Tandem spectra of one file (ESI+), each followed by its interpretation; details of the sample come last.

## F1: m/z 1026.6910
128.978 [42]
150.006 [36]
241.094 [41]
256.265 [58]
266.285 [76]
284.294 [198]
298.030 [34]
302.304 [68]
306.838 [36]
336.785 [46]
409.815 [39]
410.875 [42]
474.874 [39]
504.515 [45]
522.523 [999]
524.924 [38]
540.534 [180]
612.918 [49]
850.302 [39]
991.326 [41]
Ion formula probably C52H100NO18+. Some main peaks are unassigned, so the spectrum may be mixed. RT = 48.4 min

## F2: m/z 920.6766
520.533 [432]
538.531 [177] C33H68N3O2+
844.635 [999] C46H88N2O11+•
862.044 [70]
862.659 [483] C47H92NO12+
Ion C48H94N3O13+, likely [M+NH4]+ of C48H90N2O13; structure open. A better scan would help confirm this. Estimated probability 0.71. RT = 48.0 min

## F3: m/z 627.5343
91.054 [122] C7H7+
93.070 [78] C7H9+
95.086 [188] C7H11+
97.101 [95] C7H13+
105.070 [97] C8H9+
107.086 [46] C8H11+
109.101 [120] C8H13+
111.117 [56] C8H15+
117.070 [62] C9H9+
119.086 [142] C9H11+
121.101 [87] C9H13+
123.117 [73] C9H15+
131.086 [58] C10H11+
133.101 [117] C10H13+
135.117 [49] C10H15+
145.101 [51] C11H13+
146.982 [48]
147.117 [52] C11H15+
203.179 [175] C15H23+
264.268 [79]
265.271 [75]
267.267 [66] C18H35O+
269.225 [64] C20H29+
341.305 [999] C21H41O3+
395.315 [96] C24H43O4+
481.461 [54] C31H61O3+
503.499 [45]
627.534 [911] precursor
Ion formula probably C41H71O4+. RT = 48.1 min

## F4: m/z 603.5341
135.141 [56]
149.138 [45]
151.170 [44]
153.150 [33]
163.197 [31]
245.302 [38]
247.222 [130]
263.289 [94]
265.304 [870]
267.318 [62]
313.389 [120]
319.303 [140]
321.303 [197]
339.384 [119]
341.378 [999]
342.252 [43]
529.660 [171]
Ion formula probably C39H71O4+. RT = 48.3 min

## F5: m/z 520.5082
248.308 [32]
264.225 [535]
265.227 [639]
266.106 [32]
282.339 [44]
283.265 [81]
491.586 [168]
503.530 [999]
Composition C34H66NO2+; not identified further. A better scan would help confirm this. Some main peaks are unassigned, so the spectrum may be mixed. RT = 48.0 min

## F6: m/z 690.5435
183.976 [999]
Ion formula probably C38H77NO7P+. Estimated probability 0.71. RT = 48.4 min

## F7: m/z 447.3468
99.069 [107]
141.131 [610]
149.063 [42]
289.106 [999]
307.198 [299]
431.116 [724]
Ion formula probably C28H47O4+. A better scan would help confirm this. Some main peaks are unassigned, so the spectrum may be mixed. RT = 48.1 min

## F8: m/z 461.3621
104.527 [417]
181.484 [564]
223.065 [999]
Ion formula probably C29H49O4+. A better scan would help confirm this. RT = 48.5 min

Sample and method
Sample origin: Homo sapiens
Acquired on: LTQ Orbitrap Velos
Treatment: pandemic H1N1 influenza virus (Cal04)
Strain: Calu-3
Material: cultured lung cells, lipid extract
Time: 36 h
Extract: MPLEx chloroform/methanol, organic phase (lipids)
Method: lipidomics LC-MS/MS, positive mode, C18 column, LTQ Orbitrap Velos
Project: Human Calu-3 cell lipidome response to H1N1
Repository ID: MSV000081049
